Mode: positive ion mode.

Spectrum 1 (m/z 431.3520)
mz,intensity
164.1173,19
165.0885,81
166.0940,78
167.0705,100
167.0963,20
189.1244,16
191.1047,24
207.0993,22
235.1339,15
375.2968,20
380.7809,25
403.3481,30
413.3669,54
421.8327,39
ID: Best ion formula, uncertain: C28H47O3+. Observed at 329 s.

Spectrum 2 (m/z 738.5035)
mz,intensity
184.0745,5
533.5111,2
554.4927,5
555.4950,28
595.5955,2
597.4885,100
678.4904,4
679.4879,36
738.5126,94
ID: Best ion formula, uncertain: C41H73NO8P+. Observed at 337 s.
Peak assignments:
- 738.5126 = C41H73NO8P+ (precursor)
- 597.4885 = C39H65O4+
- 554.4927 = C37H64NO2+
- 184.0745 = C5H15NO4P+

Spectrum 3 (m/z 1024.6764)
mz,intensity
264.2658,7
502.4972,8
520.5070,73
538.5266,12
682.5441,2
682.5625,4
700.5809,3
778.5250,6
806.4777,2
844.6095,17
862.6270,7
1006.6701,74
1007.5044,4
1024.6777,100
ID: [M+H]+ of C52H97NO18; a weak lead is iGb3Cer d18:1/16:0, CCCCCCCCCCCCCC=CC(O)C(COC1OC(CO)C(OC2OC(CO)C(O)C(OC3OC(CO)C(O)C(O)C3O)C2O)C(O)C1O)NC(=O)CCCCCCCCCCCCCCC or something close to it. Observed at 341 s.
Ranked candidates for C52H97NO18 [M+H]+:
- 0.27 CCCCCCCCCCCCCC=CC(O)C(COC1OC(CO)C(OC2OC(CO)C(OC3OC(CO)C(O)C(O)C3O)C(O)C2O)C(O)C1O)NC(=O)CCCCCCCCCCCCCCC
- 0.07 iGb3Cer d18:1/16:0, CCCCCCCCCCCCCC=CC(O)C(COC1OC(CO)C(OC2OC(CO)C(O)C(OC3OC(CO)C(O)C(O)C3O)C2O)C(O)C1O)NC(=O)CCCCCCCCCCCCCCC
- 0.04 CCCCCCCCCCCCCC=CC(O)C(COC1OC(COC2OC(COC3OC(CO)C(O)C(O)C3O)C(O)C(O)C2O)C(O)C(O)C1O)NC(=O)CCCCCCCCCCCCCCC
- 0.62 something else
Peak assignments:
- 1024.6777 = C52H98NO18+ (precursor)
- 1006.6701 = C52H96NO17+ (H2O lost)
- 862.6270 = C46H88NO13+
- 682.5625 = C40H76NO7+
- 502.4972 = C34H64NO+

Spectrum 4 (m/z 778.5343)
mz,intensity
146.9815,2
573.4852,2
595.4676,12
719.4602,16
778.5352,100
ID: Best ion formula, uncertain: C42H78NNaO8P+. Observed at 343 s.
Peak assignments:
- 778.5352 = C42H78NNaO8P+ (precursor)
- 719.4602 = C39H69NaO8P+ (C3H9N lost)
- 146.9815 = C2H5NaO4P+

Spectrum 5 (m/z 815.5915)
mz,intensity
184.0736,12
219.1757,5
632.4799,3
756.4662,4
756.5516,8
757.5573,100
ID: A weak lead: PC 36:4;O, C44H80NO9P, [M+NH4]+. Observed at 343 s.
Peak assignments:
- 757.5573 = C42H80NO8P+•
- 756.5516 = C42H79NO8P+ (C2H5NO lost)
- 219.1757 = C15H23O+
- 184.0736 = C5H15NO4P+

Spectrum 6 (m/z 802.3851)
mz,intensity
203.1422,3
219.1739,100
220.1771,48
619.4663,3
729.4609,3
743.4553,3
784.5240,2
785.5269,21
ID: Best ion formula, uncertain: C38H60NO17+. Observed at 345 s.
Peak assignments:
- 219.1739 = C15H23O+

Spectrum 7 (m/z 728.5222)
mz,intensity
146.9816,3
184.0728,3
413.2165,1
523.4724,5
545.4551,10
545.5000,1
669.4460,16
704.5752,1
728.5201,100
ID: C38H76NNaO8P+; most likely C38H76NO8P as [M+Na]+. No structure assigned. Observed at 354 s.
Peak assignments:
- 728.5201 = C38H76NNaO8P+ (precursor)
- 669.4460 = C35H67NaO8P+ (C3H9N lost)
- 146.9816 = C2H5NaO4P+

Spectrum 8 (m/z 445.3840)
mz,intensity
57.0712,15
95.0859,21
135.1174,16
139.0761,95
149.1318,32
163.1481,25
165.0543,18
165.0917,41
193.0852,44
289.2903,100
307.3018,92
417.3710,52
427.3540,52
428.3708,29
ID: Fragments with one fitting formula: 163.1481 C12H19+, 135.1174 C10H15+, 95.0859 C7H11+. Observed at 357 s.

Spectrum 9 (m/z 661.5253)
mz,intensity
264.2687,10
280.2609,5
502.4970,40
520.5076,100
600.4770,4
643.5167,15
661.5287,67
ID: Probably PE-Cer 34:1;O2, C36H73N2O6P, as [M+H]+. Observed at 357 s.
Peak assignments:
- 661.5287 = C36H74N2O6P+ (precursor)
- 643.5167 = C36H72N2O5P+ (H2O lost)
- 600.4770 = C34H67NO5P+ (C2H7NO lost)
- 520.5076 = C34H66NO2+
- 502.4970 = C34H64NO+
- 264.2687 = C18H34N+

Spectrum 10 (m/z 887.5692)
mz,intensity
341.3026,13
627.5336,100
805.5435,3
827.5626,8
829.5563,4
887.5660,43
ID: C47H84O13P+; most likely C47H83O13P as [M+H]+. No structure assigned. Observed at 361 s.
Peak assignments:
- 887.5660 = C47H84O13P+ (precursor)
- 627.5336 = C41H71O4+

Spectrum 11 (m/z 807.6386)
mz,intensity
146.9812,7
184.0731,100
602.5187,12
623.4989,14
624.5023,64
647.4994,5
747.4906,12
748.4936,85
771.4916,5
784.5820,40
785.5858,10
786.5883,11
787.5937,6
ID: The ion is C45H89N2NaO6P+. This ion alone may not settle the call. Observed at 386 s.

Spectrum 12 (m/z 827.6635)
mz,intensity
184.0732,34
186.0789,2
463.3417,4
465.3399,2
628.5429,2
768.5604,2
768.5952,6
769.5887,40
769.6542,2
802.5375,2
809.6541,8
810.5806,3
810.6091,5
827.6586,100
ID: Precursor loses H2O to 809.6541, C3H9N to 768.5952. Observed at 389 s.

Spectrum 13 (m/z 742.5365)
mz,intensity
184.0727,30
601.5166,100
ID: Best ion formula, uncertain: C41H77NO8P+. Observed at 397 s.
Peak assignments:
- 601.5166 = C39H69O4+
- 184.0727 = C5H15NO4P+

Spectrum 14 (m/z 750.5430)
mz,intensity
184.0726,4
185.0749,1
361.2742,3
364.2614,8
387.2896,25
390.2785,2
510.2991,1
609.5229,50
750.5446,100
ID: The ion is C43H77NO7P+. Observed at 400 s.

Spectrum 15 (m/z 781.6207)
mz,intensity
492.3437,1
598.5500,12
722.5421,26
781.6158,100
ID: C43H87N2NaO6P+; most likely C43H87N2O6P as [M+Na]+. No structure assigned. Class: Sphingolipids. Observed at 427 s.
Peak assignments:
- 781.6158 = C43H87N2NaO6P+ (precursor)
- 722.5421 = C40H78NNaO6P+ (C3H9N lost)

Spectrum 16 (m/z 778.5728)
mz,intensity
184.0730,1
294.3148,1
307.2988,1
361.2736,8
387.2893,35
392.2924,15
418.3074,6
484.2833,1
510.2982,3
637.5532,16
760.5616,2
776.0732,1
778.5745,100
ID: A weak lead: PE O-40:6, C45H80NO7P, [M+H]+. Observed at 440 s.
Peak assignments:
- 778.5745 = C45H81NO7P+ (precursor)
- 760.5616 = C45H79NO6P+ (H2O lost)
- 510.2982 = C27H45NO6P+
- 418.3074 = C22H45NO4P+
- 387.2893 = C25H39O3+
- 361.2736 = C23H37O3+

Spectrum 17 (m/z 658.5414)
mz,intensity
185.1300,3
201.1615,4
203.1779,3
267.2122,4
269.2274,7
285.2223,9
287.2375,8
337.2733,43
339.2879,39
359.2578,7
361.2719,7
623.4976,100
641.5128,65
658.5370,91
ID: The ion is C41H72NO5+. Class: Glycerolipids. Observed at 442 s.
Peak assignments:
- 658.5370 = C41H72NO5+ (precursor)
- 641.5128 = C41H69O5+ (NH3 lost)
- 361.2719 = C23H37O3+
- 359.2578 = C23H35O3+
- 339.2879 = C21H39O3+
- 337.2733 = C21H37O3+
- 287.2375 = C20H31O+
- 285.2223 = C20H29O+
- 269.2274 = C20H29+
- 267.2122 = C20H27+

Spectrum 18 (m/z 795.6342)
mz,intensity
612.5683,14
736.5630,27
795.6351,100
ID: C44H89N2NaO6P+; most likely C44H89N2O6P as [M+Na]+. No structure assigned. Observed at 444 s.
Peak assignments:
- 795.6351 = C44H89N2NaO6P+ (precursor)
- 736.5630 = C41H80NNaO6P+ (C3H9N lost)

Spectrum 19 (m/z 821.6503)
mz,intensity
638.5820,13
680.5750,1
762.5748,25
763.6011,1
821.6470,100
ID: Probably SM 41:2;O2, C46H91N2O6P, as [M+Na]+. Observed at 447 s.
Peak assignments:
- 821.6470 = C46H91N2NaO6P+ (precursor)
- 762.5748 = C43H82NNaO6P+ (C3H9N lost)

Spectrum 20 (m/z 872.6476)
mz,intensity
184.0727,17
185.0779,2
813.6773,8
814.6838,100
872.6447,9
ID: Best ion formula, uncertain: C50H92NNaO7P+. Some main peaks are unassigned, so the spectrum may be mixed. Observed at 458 s.

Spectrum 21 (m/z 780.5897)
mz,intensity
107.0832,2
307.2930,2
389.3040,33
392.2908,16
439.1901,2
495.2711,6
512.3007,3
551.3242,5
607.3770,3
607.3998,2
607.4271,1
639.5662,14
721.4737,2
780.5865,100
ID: C45H83NO7P+; most likely C45H82NO7P as [M+H]+. No structure assigned. A better scan would help confirm this. Observed at 459 s.
Peak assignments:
- 780.5865 = C45H83NO7P+ (precursor)
- 392.2908 = C20H43NO4P+
- 389.3040 = C25H41O3+

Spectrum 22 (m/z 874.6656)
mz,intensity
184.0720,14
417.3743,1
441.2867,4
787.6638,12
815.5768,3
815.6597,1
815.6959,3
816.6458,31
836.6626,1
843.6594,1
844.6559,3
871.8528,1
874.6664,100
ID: Best ion formula, uncertain: C52H93NO7P+. Observed at 460 s.
Peak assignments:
- 874.6664 = C52H93NO7P+ (precursor)
- 844.6559 = C51H91NO6P+ (CH2O lost)
- 816.6458 = C50H89O6P+•
- 184.0720 = C9H12O4+•

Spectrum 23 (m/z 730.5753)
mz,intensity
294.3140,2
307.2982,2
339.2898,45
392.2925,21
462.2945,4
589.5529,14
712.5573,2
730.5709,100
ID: A weak lead: PE O-36:2, C41H80NO7P, [M+H]+. Observed at 462 s.
Peak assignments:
- 730.5709 = C41H81NO7P+ (precursor)
- 589.5529 = C39H73O3+
- 339.2898 = C21H39O3+
- 307.2982 = C21H39O+

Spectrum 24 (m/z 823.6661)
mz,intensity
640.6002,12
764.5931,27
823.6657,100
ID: Lipid SM 41:1;O2 (C46H93N2O6P, [M+Na]+); chains and positions are not fixed. Observed at 478 s.
Peak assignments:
- 823.6657 = C46H93N2NaO6P+ (precursor)
- 764.5931 = C43H84NNaO6P+ (C3H9N lost)

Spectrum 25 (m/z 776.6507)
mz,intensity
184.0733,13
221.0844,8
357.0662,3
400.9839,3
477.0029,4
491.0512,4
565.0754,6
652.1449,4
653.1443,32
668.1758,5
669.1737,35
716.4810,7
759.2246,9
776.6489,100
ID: Best ion formula, uncertain: C44H91NO7P+. Observed at 480 s.

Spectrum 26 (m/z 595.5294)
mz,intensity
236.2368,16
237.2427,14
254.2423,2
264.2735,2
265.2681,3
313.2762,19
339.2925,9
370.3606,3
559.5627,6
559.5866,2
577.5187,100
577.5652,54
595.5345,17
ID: Best ion formula, uncertain: C37H71O5+. Observed at 485 s.
Peak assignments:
- 595.5345 = C37H71O5+ (precursor)
- 577.5187 = C37H69O4+ (H2O lost)
- 313.2762 = C19H37O3+

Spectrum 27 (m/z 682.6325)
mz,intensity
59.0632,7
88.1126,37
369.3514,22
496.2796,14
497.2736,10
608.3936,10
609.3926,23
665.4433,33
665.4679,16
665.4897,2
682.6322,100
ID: Best ion formula, uncertain: C42H84NO5+. Observed at 486 s.

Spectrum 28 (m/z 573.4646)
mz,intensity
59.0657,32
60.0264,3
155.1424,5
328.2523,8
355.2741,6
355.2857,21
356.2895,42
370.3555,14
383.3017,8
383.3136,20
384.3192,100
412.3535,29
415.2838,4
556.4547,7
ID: Best ion formula, uncertain: C35H66KO3+. This ion alone may not settle the call. Observed at 500 s.

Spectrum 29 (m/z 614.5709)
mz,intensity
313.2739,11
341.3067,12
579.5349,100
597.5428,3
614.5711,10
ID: C37H76NO5+; most likely C37H72O5 as [M+NH4]+. No structure assigned. Observed at 507 s.
Peak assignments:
- 614.5711 = C37H76NO5+ (precursor)
- 579.5349 = C37H71O4+ (H2O + NH3 lost)
- 341.3067 = C21H41O3+
- 313.2739 = C19H37O3+

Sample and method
Method: positive mode
Run type: pooled QC
Title: Metabolomics Workbench ST000699 - GNPS - Human vitreous amino acid & lipid analysis
